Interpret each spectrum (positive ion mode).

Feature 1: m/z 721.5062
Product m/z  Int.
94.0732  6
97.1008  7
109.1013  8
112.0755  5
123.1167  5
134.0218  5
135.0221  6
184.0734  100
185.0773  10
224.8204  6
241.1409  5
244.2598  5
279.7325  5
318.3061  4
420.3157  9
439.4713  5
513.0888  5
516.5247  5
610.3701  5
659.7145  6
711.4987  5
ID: By mass alone: 123.1167 C9H15+, 109.1013 C8H13+, 97.1008 C7H13+. RT = 1431 s

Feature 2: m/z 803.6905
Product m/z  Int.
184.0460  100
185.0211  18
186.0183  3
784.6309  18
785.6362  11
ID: Best ion formula, uncertain: C46H94N2O6P+. What was isolated is the M+2 isotope of that ion. RT = 1435 s

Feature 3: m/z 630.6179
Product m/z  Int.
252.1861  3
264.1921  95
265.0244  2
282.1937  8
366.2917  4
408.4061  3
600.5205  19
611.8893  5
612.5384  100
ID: Best ion formula, uncertain: C42H80NO2+. A better scan would help confirm this. Much of the strong signal is not assigned to this ion. RT = 1457 s

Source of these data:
Instrument: LTQ Velos ETD
Sample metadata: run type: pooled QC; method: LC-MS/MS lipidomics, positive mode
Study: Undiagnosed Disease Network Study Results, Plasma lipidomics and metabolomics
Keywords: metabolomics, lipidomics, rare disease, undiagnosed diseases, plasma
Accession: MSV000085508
